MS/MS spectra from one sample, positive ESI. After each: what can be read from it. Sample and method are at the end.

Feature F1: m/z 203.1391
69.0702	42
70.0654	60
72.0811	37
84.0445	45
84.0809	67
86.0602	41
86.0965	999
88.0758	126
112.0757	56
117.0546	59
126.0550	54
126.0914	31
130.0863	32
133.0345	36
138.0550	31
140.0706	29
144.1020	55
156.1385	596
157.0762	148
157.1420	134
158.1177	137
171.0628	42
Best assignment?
Ion C9H19N2O3+, likely [M+H]+ of C9H18N2O3; structure open. tR 0.4 min.
Assigned peaks: 69.0702: C5H9+; 70.0654: C4H8N+; 84.0445: C4H6NO+; 84.0809: C5H10N+; 86.0602: C4H8NO+; 86.0965: C5H12N+; 88.0758: C4H10NO+; 112.0757: C6H10NO+; 117.0546: C5H9O3+; 126.0550: C6H8NO2+; 144.1020: C7H14NO2+; 158.1177: C8H16NO2+

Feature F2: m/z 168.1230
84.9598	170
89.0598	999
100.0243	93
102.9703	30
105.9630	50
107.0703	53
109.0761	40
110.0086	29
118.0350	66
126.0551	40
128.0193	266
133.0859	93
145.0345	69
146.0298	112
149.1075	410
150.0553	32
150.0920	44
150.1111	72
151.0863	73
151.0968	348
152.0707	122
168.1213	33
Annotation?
Tentatively Triethylene glycol, OCCOCCOCCO (C6H14O4, [M+NH4]+). Class: Organooxygen compounds. tR 0.4 min.
Assigned peaks: 89.0598: C4H9O2+; 107.0703: C4H11O3+; 151.0968: C6H15O4+; 168.1213: C6H18NO4+ precursor
Structure candidates for C6H14O4 [M+NH4]+, most likely first: Triethylene glycol, OCCOCCOCCO (0.67); 1-[1-(1-hydroxyethoxy)ethoxy]ethanol, CC(O)OC(C)OC(C)O (0.04); none of these (0.29)

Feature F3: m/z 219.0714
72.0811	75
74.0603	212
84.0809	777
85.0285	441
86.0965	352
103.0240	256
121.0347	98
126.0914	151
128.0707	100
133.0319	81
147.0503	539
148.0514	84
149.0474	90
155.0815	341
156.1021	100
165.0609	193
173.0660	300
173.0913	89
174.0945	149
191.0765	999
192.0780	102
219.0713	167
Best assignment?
Losses from the precursor: CO to 191.0765, CH2O2 to 173.0660. tR 0.4 min.

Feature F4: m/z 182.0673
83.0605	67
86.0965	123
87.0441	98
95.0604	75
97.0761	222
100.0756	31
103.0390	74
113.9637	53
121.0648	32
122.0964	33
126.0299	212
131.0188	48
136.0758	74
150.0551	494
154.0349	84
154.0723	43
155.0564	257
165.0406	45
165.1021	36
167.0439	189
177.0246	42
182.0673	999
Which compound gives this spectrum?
Tentative composition C6H8N5O2+. A better scan would help confirm this. tR 0.4 min.

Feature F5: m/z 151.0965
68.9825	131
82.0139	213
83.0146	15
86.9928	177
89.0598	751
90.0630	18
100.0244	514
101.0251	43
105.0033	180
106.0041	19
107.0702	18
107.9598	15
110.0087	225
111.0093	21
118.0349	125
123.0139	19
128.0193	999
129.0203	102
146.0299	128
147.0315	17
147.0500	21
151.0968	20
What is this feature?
The ion is C6H15O4+. Much of the strong signal is not assigned to this ion. tR 0.4 min.

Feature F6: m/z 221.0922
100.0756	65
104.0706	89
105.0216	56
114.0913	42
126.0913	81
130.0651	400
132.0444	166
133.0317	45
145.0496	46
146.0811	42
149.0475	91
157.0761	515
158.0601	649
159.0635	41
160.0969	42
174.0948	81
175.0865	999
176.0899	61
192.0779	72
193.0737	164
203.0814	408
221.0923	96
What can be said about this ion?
Tentatively Oxindolylalanine, NC(CC1C(=O)Nc2ccccc21)C(=O)O (C11H12N2O3, [M+H]+). tR 0.4 min.
Assigned peaks: 100.0756: C5H10NO+; 130.0651: C9H8N+; 132.0444: C8H6NO+; 157.0761: C10H9N2+; 158.0601: C10H8NO+; 175.0865: C10H11N2O+; 193.0737: C10H11NO3+•; 203.0814: C11H11N2O2+; 221.0923: C11H13N2O3+ precursor
Structure candidates for C11H12N2O3 [M+H]+, most likely first: Oxindolylalanine, NC(CC1C(=O)Nc2ccccc21)C(=O)O (0.60); O=C(O)C1CC2c3ccccc3NOC2N1 (0.04); 2-(3-amino-2-oxo-3,4-dihydro-1H-quinolin-4-yl)acetic acid, NC1C(=O)Nc2ccccc2C1CC(=O)O (0.04); O=C(O)C1CC2(O)c3ccccc3NC2N1 (0.03); none of these (0.29)

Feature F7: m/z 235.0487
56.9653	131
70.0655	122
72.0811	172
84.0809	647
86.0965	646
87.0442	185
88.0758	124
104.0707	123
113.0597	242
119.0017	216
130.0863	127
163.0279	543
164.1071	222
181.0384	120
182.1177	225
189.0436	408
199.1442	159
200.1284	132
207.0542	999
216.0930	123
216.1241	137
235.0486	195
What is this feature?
Likely metal adduct ion. A better scan would help confirm this. tR 0.4 min.

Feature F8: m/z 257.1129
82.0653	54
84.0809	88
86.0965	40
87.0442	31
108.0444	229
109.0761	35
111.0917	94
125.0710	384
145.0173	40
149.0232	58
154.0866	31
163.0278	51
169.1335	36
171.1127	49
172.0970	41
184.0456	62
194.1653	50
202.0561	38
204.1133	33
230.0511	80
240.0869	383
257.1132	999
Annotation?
Tentatively 1-(beta-Ribofuranosyl)-1,4-dihydronicotinamide, NC(=O)C1=CN(C2OC(CO)C(O)C2O)C=CC1 (C11H16N2O5, [M+H]+). tR 0.4 min.
Assigned peaks: 82.0653: C5H8N+; 84.0809: C5H10N+; 86.0965: C5H12N+; 87.0442: C4H7O2+; 108.0444: C6H6NO+; 109.0761: C6H9N2+; 111.0917: C6H11N2+; 125.0710: C6H9N2O+; 149.0232: C8H5O3+; 154.0866: C8H12NO2+; 169.1335: C9H17N2O+; 171.1127: C8H15N2O2+; 172.0970: C8H14NO3+; 240.0869: C11H14NO5+; 257.1132: C11H17N2O5+ precursor
Structure candidates for C11H16N2O5 [M+H]+, most likely first: 1-(beta-Ribofuranosyl)-1,4-dihydronicotinamide, NC(=O)C1=CN(C2OC(CO)C(O)C2O)C=CC1 (0.55); NC(=O)C1=CN(C2(O)COC(CO)C2O)C=CC1 (0.04); none of these (0.41)

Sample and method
Organism: Homo sapiens
Acquired on: Q Exactive
Study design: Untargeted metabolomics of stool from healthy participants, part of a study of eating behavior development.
Sample metadata: extract: ethanol-water (9:1); clinical group: healthy; method: C18 RP-UHPLC, Q Exactive, positive mode; material: stool
Dataset: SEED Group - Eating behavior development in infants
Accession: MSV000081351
